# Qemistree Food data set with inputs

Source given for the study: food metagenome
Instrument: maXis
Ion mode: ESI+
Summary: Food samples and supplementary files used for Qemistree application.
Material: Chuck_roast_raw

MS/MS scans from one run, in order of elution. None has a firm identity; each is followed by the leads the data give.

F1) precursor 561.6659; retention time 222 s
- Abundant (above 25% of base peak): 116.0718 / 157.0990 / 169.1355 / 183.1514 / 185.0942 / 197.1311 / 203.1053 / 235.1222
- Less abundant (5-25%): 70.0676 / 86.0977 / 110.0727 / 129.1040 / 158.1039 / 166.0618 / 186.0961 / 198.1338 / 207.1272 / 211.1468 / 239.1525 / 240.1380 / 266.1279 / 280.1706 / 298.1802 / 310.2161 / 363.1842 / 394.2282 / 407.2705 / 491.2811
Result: Fragments with one fitting formula: 116.0718 C5H10NO2+, 86.0977 C5H12N+. Often a marker: 86.0977 (leucine or isoleucine immonium); isomers are possible.

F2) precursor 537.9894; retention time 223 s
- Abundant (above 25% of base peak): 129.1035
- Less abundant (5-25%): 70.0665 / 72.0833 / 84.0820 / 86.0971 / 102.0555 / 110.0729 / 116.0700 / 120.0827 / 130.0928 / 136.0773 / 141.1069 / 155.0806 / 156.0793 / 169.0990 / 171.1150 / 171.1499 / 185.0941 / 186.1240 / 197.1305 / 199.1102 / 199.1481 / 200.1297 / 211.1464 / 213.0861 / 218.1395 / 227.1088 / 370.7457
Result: Fragments with one fitting formula: 129.1035 C6H13N2O+, 116.0700 C5H10NO2+, 102.0555 C4H8NO2+, 86.0971 C5H12N+, 84.0820 C5H10N+, 70.0665 C4H8N+. Often a marker: 86.0971 (leucine or isoleucine immonium); isomers are possible.

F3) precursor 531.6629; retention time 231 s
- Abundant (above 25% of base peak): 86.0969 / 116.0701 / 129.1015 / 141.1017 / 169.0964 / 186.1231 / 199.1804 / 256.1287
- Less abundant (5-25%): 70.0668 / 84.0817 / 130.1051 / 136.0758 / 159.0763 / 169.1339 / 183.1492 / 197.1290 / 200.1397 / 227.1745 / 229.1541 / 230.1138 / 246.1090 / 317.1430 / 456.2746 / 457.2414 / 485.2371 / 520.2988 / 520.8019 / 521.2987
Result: Fragments with one fitting formula: 116.0701 C5H10NO2+, 86.0969 C5H12N+, 84.0817 C5H10N+. Often a marker: 86.0969 (leucine or isoleucine immonium), 84.0817 (lysine or pipecolate immonium); isomers are possible.

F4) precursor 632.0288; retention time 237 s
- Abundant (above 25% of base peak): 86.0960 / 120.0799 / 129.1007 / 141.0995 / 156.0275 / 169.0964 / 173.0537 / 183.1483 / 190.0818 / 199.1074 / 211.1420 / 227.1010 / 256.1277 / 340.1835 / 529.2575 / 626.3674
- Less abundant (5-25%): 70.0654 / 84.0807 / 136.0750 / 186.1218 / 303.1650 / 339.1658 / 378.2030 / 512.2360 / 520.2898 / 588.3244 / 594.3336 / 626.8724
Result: Fragments with one fitting formula: 86.0960 C5H12N+, 84.0807 C5H10N+, 70.0654 C4H8N+. Often a marker: 86.0960 (leucine or isoleucine immonium), 84.0807 (lysine or pipecolate immonium), 70.0654 (proline immonium); isomers are possible.

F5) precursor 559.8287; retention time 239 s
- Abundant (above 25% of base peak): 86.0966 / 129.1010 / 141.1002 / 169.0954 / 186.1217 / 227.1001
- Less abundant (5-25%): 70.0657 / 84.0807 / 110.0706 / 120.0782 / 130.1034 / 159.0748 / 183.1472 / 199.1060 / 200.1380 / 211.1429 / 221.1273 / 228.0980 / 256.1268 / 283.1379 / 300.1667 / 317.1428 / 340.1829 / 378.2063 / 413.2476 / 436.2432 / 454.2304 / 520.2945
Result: Fragments with one fitting formula: 86.0966 C5H12N+, 84.0807 C5H10N+, 70.0657 C4H8N+. Often a marker: 86.0966 (leucine or isoleucine immonium); isomers are possible.

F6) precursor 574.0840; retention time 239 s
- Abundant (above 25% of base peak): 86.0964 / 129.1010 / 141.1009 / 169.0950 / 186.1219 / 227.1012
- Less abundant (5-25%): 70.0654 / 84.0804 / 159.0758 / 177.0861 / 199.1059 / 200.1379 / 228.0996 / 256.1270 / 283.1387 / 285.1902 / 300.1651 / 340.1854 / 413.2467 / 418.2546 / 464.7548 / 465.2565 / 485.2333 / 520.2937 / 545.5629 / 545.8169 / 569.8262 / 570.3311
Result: Fragments with one fitting formula: 86.0964 C5H12N+, 84.0804 C5H10N+, 70.0654 C4H8N+. Often a marker: 86.0964 (leucine or isoleucine immonium); isomers are possible.

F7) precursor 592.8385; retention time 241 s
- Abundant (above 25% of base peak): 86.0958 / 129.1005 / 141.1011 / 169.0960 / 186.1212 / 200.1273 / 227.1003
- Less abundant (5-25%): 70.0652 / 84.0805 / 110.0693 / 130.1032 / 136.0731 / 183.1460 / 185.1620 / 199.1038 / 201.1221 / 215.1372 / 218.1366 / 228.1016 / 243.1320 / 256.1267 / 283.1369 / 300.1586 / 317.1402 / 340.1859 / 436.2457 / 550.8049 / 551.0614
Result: Fragments with one fitting formula: 86.0958 C5H12N+, 84.0805 C5H10N+, 70.0652 C4H8N+. Often a marker: 86.0958 (leucine or isoleucine immonium), 84.0805 (lysine or pipecolate immonium), 70.0652 (proline immonium); isomers are possible.

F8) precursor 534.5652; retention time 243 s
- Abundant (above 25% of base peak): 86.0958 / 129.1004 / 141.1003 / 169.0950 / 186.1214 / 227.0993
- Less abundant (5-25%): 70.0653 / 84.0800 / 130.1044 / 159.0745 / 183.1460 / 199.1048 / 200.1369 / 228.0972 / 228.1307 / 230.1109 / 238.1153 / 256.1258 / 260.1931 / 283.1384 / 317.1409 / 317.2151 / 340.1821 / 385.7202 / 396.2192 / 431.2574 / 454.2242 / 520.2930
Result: Fragments with one fitting formula: 86.0958 C5H12N+, 84.0800 C5H10N+, 70.0653 C4H8N+. Often a marker: 86.0958 (leucine or isoleucine immonium), 84.0800 (lysine or pipecolate immonium), 70.0653 (proline immonium); isomers are possible.

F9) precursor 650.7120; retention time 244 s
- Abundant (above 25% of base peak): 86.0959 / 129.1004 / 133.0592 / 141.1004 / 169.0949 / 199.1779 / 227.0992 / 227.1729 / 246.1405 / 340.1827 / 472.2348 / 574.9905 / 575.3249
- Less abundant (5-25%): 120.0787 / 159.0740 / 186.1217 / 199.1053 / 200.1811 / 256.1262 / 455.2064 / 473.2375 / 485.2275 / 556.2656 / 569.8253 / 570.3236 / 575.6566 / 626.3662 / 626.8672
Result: Fragments with one fitting formula: 86.0959 C5H12N+. Often a marker: 86.0959 (leucine or isoleucine immonium); isomers are possible.

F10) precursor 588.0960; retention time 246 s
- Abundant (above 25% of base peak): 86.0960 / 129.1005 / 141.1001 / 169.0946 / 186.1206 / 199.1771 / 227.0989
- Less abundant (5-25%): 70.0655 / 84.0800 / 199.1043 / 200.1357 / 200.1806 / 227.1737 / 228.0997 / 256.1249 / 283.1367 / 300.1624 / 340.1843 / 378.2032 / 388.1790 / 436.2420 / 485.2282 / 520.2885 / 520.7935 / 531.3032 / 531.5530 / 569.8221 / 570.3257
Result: Fragments with one fitting formula: 86.0960 C5H12N+, 84.0800 C5H10N+, 70.0655 C4H8N+. Often a marker: 86.0960 (leucine or isoleucine immonium), 84.0800 (lysine or pipecolate immonium); isomers are possible.

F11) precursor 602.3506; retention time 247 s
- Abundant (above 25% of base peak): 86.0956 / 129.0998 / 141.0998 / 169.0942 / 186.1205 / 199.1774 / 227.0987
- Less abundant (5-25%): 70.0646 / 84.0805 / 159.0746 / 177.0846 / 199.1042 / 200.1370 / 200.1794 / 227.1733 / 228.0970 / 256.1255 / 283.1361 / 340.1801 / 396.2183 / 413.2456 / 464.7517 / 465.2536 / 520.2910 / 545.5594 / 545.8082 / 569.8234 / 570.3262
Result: Losses from the precursor: CH4O to 570.3262. Fragments with one fitting formula: 86.0956 C5H12N+, 84.0805 C5H10N+, 70.0646 C4H8N+. Often a marker: 86.0956 (leucine or isoleucine immonium), 84.0805 (lysine or pipecolate immonium); isomers are possible.

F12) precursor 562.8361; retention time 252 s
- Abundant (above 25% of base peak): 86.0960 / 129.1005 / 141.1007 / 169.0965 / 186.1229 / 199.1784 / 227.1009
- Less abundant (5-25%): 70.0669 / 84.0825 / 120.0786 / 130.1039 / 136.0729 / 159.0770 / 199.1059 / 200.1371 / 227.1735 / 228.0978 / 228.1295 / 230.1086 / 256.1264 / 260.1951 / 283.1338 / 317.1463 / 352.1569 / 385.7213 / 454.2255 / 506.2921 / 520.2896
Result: Fragments with one fitting formula: 86.0960 C5H12N+. Often a marker: 86.0960 (leucine or isoleucine immonium); isomers are possible.

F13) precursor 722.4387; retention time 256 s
- Abundant (above 25% of base peak): 169.1314 / 185.0906 [C8H13N2O3+] / 197.1265 / 229.1524 [C11H21N2O3+] / 298.1743 / 310.2090 / 395.2254 / 425.2703 / 494.2913 / 607.3763 / 608.3808 / 722.4393 [C35H60N7O9+ (precursor)]
- Less abundant (5-25%): 86.0959 [C5H12N+] / 129.1007 [C6H13N2O+] / 157.0952 / 198.1270 / 211.1410 / 227.1014 / 280.1602 [C9H22N5O5+] / 282.2129 [C10H28N5O4+] / 311.2124 / 396.2277 / 397.2408 / 426.2763 / 466.2958 / 495.2959 / 579.3812 / 580.3854
Result: Likely formula C35H59N7O9 ([M+H]+, ion C35H60N7O9+). Class: Polypeptides. Estimated probability 0.89.

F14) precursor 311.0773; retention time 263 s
- Abundant (above 25% of base peak): 108.0431 [C6H6NO+] / 156.0093 / 156.0746 [C6H10N3O2+ from *Nc1cc(OC)nc(OC)n1]
- Less abundant (5-25%): 92.0487 [C6H6N+ from *c1ccc(N)cc1] / 154.0590 [C6H8N3O2+ from *Nc1cc(OC)nc(OC)n1] / 155.0662 / 157.0771 / 173.0564 [C6H9N2O4+] / 218.0198 / 245.0999 [C12H13N4O2+ (H2O2S lost)] / 311.0777 [C12H15N4O4S+ (precursor)]
- Low abundance (below 5%): 93.0541 / 109.0464 / 110.0583 / 120.0543 / 125.0571 / 126.0641 / 127.0487 / 141.0517 / 157.0129 / 158.0051 / 230.0776 / 236.0304 / 246.1021
Result: [M+H]+ of C12H14N4O4S, probably Sulfadimethoxine, COc1cc(NS(=O)(=O)c2ccc(N)cc2)nc(OC)n1. Class: Benzene and substituted derivatives. A better scan would help confirm this. Estimated probability 0.70.
Possible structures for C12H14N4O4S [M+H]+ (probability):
  Sulfadimethoxine, COc1cc(NS(=O)(=O)c2ccc(N)cc2)nc(OC)n1: 0.70
  sulphamoprine, COc1cc(OC)nc(NS(=O)(=O)c2ccc(N)cc2)n1: 0.08
  Sulfadoxine, COc1ncnc(NS(=O)(=O)c2ccc(N)cc2)c1OC: 0.04
  none of these: 0.18

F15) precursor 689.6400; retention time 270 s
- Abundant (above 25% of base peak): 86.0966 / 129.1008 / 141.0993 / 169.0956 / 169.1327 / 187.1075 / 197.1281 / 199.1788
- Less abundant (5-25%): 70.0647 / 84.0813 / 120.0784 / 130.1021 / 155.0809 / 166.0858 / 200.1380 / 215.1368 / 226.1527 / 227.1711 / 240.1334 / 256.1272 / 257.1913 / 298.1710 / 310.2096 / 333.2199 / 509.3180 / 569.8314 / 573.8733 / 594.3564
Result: Fragments with one fitting formula: 86.0966 C5H12N+, 84.0813 C5H10N+, 70.0647 C4H8N+. Often a marker: 86.0966 (leucine or isoleucine immonium), 84.0813 (lysine or pipecolate immonium); isomers are possible.

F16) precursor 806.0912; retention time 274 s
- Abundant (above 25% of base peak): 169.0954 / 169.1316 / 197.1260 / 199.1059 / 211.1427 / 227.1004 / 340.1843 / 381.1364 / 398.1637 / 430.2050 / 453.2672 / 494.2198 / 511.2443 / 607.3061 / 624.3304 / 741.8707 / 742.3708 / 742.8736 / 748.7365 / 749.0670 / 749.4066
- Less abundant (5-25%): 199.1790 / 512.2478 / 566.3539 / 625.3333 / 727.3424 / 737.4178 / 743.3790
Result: Unassigned.

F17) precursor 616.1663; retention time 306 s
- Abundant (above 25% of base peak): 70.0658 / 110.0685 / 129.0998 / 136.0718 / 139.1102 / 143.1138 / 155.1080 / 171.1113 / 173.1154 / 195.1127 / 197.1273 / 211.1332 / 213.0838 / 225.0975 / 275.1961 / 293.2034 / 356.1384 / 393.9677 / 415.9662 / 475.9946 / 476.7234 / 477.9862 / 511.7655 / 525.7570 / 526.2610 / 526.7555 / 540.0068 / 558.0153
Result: Fragments with one fitting formula: 155.1080 C9H15O2+, 70.0658 C4H8N+. Often a marker: 70.0658 (proline immonium); isomers are possible.

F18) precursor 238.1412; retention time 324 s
- Abundant (above 25% of base peak): 178.1217 [C11H16NO+ (C2H4O2 lost)]
- Less abundant (5-25%): 109.0657 [C7H9O+] / 136.1110 [C9H14N+] / 148.0745 [C9H10NO+ (C4H10O2 lost)] / 179.1244 / 238.1402 [C13H20NO3+ (precursor)]
- Low abundance (below 5%): 108.0788 [C7H10N+] / 119.0831 / 121.0893 / 137.0932 / 137.1111 / 149.0839 / 150.0886 / 150.1255
Result: Likely formula C13H19NO3 ([M+H]+, ion C13H20NO3+). Estimated probability 0.86.

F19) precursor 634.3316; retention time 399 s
- Abundant (above 25% of base peak): 361.2710 [C23H37O3+] / 362.2755
- Less abundant (5-25%): 105.0696 [C8H9+] / 158.0799 [C7H12NO3+] / 176.0917 [C7H14NO4+] / 203.1783 [C15H23+] / 220.0360 / 363.2792
- Low abundance (below 5%): 93.0696 / 95.0852 / 109.0990 / 119.0851 [C9H11+] / 121.0990 / 122.0596 / 129.0524 / 133.0990 / 135.1139 / 137.1324 / 140.0678 / 147.1161 / 149.1316 / 185.1311 / 269.2288 / 274.0670 / 294.0664 / 361.1983 / 522.2531 / 580.2980
Result: Ion formula probably C30H53NO11P+. Estimated probability 0.54.
